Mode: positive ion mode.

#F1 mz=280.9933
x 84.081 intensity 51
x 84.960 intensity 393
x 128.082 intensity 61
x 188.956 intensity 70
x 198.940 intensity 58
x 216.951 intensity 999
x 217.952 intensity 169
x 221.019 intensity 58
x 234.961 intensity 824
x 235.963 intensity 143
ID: Likely inorganic or metal-containing ion. tR 15 s.

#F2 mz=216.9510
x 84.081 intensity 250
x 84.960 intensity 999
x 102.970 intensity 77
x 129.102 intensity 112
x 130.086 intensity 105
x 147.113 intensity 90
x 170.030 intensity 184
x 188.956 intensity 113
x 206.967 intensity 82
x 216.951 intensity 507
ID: Mass differences fit CO to 188.956. tR 15 s.

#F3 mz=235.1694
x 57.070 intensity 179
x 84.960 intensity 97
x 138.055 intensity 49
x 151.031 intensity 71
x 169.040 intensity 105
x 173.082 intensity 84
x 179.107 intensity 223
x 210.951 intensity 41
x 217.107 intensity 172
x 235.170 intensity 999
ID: Tentatively 3,5-Ditert-butyl-4-hydroxybenzaldehyde, CC(C)(C)c1cc(C=O)cc(C(C)(C)C)c1O (C15H22O2, [M+H]+). tR 8 s.

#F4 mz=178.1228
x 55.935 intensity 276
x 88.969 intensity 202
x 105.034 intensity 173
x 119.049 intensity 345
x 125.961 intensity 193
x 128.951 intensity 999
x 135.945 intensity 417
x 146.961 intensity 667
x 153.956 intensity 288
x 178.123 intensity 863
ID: The ion is C11H16NO+. Much of the strong signal is not assigned to this ion. tR 6 s.

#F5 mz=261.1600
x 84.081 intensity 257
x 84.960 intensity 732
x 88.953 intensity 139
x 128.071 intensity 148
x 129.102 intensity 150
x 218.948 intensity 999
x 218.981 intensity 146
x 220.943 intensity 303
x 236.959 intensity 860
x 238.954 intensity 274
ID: By mass alone: 84.081 C5H10N+. tR 15 s.

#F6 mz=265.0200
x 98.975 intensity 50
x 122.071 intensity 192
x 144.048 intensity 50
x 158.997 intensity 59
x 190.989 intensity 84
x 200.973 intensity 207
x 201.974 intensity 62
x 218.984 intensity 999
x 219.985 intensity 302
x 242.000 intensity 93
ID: Likely inorganic or metal-containing ion. This scan alone may not settle the call. tR 16 s.

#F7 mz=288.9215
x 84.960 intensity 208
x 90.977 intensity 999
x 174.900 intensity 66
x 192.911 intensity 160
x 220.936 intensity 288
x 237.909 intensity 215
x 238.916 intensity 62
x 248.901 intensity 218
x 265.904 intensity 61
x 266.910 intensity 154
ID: Likely inorganic or metal-containing ion. tR 5 s.

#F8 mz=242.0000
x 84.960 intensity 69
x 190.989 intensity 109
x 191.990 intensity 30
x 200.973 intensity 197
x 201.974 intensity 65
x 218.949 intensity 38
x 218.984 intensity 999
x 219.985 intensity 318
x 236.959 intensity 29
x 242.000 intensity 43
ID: Likely inorganic or metal-containing ion. tR 15 s.

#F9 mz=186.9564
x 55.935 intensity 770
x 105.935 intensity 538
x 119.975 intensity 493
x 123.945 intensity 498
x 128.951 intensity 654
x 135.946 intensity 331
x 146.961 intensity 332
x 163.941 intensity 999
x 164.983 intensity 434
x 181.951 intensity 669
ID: Likely inorganic or metal-containing ion. tR 6 s.

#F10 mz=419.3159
x 57.070 intensity 434 id C4H9+
x 71.086 intensity 999 id C5H11+
x 85.101 intensity 643 id C6H13+
x 90.976 intensity 176
x 107.014 intensity 48
x 149.023 intensity 855 id C8H5O3+
x 232.928 intensity 106
x 256.753 intensity 52
x 266.026 intensity 54
x 352.077 intensity 52
ID: Ion C26H43O4+, likely [M+H]+ of C26H42O4; structure open. Likely class: Benzene and substituted derivatives. tR 6 s.
Candidates for C26H42O4 [M+H]+, with the chance of each: Diisononyl phthalate, CC(C)CCCCCCOC(=O)c1ccccc1C(=O)OCCCCCCC(C)C (0.30) | Bis(3,5,5-trimethylhexyl) phthalate, CC(CCOC(=O)c1ccccc1C(=O)OCCC(C)CC(C)(C)C)CC(C)(C)C (0.05) | bis(2,4-dimethylheptyl) benzene-1,2-dicarboxylate, CCCC(C)CC(C)COC(=O)c1ccccc1C(=O)OCC(C)CC(C)CCC (0.03) | not listed (0.62)

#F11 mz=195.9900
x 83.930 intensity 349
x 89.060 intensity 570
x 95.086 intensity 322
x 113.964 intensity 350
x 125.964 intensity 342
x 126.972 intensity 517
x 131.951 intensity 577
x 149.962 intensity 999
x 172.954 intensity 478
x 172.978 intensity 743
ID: Likely inorganic or metal-containing ion. tR 5 s.

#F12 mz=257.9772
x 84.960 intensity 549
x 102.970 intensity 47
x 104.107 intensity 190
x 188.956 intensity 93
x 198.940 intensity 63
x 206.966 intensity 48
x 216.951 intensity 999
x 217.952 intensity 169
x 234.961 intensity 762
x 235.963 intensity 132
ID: Likely inorganic or metal-containing ion. tR 16 s.

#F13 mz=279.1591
x 57.070 intensity 274 id C4H9+
x 124.087 intensity 39
x 149.024 intensity 999 id C8H5O3+
x 150.027 intensity 51
x 156.011 intensity 56
x 204.044 intensity 141
x 213.923 intensity 220
x 231.933 intensity 43
x 236.940 intensity 47
x 237.908 intensity 44
ID: Ion C16H23O4+, likely [M+H]+ of C16H22O4; structure open. This scan alone may not settle the call. tR 3 s.
Candidates for C16H22O4 [M+H]+, with the chance of each: Octyl hydrogen phthalate, CCCCCCCCOC(=O)c1ccccc1C(=O)O (0.23) | Diisobutyl phthalate, CC(C)COC(=O)c1ccccc1C(=O)OCC(C)C (0.09) | Dibutyl phthalate, CCCCOC(=O)c1ccccc1C(=O)OCCCC (0.04) | 2-Methyl butyl propyl phthalate, CCCOC(=O)c1ccccc1C(=O)OCC(C)CC (0.04) | not listed (0.60)

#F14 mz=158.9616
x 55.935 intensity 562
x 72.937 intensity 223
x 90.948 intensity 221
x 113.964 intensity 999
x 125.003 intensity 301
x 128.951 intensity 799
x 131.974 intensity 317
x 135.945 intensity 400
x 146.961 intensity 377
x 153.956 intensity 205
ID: Likely inorganic or metal-containing ion. tR 4 s.

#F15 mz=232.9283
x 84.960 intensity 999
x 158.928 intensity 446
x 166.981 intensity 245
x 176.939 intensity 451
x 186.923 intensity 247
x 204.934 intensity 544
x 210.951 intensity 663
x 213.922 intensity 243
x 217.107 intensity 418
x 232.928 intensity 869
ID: Likely inorganic or metal-containing ion. tR 5 s.

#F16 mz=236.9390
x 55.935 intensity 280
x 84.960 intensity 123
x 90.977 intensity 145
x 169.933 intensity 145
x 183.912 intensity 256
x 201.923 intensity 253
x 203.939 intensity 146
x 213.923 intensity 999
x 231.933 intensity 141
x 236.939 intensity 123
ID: Likely inorganic or metal-containing ion. tR 5 s.

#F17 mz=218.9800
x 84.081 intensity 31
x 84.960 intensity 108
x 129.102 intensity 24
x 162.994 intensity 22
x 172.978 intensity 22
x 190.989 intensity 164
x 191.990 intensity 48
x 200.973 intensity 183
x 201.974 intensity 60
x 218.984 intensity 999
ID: Likely inorganic or metal-containing ion. This scan alone may not settle the call. tR 14 s.

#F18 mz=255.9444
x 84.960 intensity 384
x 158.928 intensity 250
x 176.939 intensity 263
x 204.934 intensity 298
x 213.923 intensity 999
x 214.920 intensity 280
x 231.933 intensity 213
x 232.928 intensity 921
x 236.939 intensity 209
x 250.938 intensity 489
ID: Likely inorganic or metal-containing ion. tR 6 s.

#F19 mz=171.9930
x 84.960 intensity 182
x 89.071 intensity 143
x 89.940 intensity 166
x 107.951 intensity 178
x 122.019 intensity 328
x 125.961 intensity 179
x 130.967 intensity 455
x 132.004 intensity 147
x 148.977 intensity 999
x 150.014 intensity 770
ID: Likely inorganic or metal-containing ion. tR 7 s.

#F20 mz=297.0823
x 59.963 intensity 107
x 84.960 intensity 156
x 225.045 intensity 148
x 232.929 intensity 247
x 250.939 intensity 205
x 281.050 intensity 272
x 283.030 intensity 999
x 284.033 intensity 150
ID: Likely metal adduct ion. This scan alone may not settle the call. tR 3 s.

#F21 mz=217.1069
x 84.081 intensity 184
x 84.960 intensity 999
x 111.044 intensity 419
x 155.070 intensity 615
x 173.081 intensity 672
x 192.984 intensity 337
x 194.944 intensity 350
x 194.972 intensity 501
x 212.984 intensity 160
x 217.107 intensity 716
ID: Tentative composition C9H14N4NaO+. This scan alone may not settle the call. tR 13 s.

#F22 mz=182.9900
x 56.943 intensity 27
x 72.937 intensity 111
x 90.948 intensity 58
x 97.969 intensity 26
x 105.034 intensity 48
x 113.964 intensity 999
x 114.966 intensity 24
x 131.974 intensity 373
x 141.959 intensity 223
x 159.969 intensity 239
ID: Likely inorganic or metal-containing ion. tR 4 s.

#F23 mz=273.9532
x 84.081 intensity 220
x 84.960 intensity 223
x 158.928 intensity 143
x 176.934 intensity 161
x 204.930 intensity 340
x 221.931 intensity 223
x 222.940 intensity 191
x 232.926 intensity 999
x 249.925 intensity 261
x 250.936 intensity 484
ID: Likely inorganic or metal-containing ion. This scan alone may not settle the call. tR 13 s.

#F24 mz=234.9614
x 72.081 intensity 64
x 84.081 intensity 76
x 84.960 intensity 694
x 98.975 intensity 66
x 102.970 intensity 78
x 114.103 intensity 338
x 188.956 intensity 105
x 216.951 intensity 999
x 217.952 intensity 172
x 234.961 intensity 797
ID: Probably not a sample metabolite as such: calcium adduct ion, CaC8H5NO3S+. tR 15 s.

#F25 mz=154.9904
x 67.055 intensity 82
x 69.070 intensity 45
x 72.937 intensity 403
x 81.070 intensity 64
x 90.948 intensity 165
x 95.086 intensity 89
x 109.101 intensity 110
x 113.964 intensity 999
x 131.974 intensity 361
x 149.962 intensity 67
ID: Likely inorganic or metal-containing ion. tR 7 s.

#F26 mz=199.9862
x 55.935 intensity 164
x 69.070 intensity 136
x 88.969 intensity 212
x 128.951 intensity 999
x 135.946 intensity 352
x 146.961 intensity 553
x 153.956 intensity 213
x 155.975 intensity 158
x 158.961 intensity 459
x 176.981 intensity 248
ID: Likely inorganic or metal-containing ion. tR 6 s.

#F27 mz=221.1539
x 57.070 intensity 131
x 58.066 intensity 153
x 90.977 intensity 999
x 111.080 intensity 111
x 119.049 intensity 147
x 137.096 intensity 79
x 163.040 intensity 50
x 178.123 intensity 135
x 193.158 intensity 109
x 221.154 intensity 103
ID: The ion is C14H21O2+. Much of the strong signal is not assigned to this ion. tR 9 s.

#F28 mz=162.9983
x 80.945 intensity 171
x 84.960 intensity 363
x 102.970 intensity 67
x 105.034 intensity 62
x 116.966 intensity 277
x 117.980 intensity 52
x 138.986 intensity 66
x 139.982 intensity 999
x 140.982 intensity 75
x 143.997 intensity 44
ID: Likely inorganic or metal-containing ion. tR 5 s.

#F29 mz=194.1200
x 58.066 intensity 111 id C3H8N+
x 59.050 intensity 97 id C3H7O+
x 89.060 intensity 446
x 133.085 intensity 157
x 135.044 intensity 371 id C8H7O2+ loss of C3H9N
x 141.971 intensity 109
x 153.028 intensity 127
x 163.075 intensity 116 id C10H11O2+ loss of CH5N
x 170.973 intensity 265
x 194.118 intensity 999 id precursor
ID: Ion C11H16NO2+, likely [M+H]+ of C11H15NO2; structure open. tR 8 s.

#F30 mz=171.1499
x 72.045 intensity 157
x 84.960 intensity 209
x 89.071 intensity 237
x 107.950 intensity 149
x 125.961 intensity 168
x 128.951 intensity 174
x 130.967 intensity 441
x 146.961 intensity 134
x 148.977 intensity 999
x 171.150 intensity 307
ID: Tentative composition C9H19N2O+. Much of the strong signal is not assigned to this ion. tR 9 s.

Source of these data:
Sample origin: Rattus norvegicus
Instrument: Q Exactive
Preparation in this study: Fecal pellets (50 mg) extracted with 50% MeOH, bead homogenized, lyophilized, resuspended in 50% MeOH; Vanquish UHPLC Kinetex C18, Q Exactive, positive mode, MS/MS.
Material: feces
Study: ONR RatStudy
Accession: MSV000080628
